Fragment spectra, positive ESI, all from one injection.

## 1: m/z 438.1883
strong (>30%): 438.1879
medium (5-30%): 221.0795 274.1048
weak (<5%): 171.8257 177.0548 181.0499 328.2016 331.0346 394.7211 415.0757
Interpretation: No confident match or formula. Observed at 5.0 min.

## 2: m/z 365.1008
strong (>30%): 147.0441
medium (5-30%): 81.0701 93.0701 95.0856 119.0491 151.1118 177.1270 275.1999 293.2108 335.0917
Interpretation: Best ion formula, uncertain: C19H18NaO6+. Another ion of the same compound would help confirm this. Observed at 4.7 min.

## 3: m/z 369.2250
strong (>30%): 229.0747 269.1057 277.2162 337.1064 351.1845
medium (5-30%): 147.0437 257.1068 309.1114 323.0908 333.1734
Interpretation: No annotation. Observed at 4.8 min.

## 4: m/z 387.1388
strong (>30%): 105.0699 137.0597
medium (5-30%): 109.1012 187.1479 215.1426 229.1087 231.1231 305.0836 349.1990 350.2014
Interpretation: Low-mass fragments fit 137.0597 C8H9O2+, 109.1012 C8H13+, 105.0699 C8H9+. Observed at 5.2 min.

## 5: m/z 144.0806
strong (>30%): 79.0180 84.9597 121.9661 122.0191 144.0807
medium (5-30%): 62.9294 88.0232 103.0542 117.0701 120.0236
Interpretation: Neutral losses: HCN to 117.0701. Best ion formula, uncertain: C10H10N+. The call may need more than this one scan. Some main peaks are unassigned, so the spectrum may be mixed. Observed at 5.1 min.

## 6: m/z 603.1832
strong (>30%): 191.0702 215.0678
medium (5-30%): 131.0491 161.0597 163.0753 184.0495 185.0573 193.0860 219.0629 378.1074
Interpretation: Formula candidates: C26H36O14P+, score 0.35; C31H32NaO11+, score 0.28. Observed at 5.0 min.

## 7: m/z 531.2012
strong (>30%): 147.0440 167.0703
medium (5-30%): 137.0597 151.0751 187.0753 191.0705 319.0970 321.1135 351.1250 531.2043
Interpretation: Fragment formulas: 187.0753 C12H11O2+, 167.0703 C9H11O3+, 147.0440 C9H7O2+, 137.0597 C8H9O2+. Best ion formula, uncertain: C31H31O8+. Observed at 4.8 min.

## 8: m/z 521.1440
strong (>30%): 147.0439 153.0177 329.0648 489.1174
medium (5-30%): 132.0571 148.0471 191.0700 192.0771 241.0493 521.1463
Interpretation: Neutral losses: CH4O to 489.1174. Observed at 4.9 min.

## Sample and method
Source given for the study: C57BL/6N
Instrument: Q Exactive
Study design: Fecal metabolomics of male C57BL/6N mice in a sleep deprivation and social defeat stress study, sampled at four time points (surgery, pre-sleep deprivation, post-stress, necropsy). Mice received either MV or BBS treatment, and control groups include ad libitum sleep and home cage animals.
Time: post stress
Method: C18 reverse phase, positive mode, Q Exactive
Latitude and longitude as deposited: 42.06 N, 87.67 W
Extract: methanol-water (1:1)
Material: rodent bedding
Project: ONR Primary - Stool
Repository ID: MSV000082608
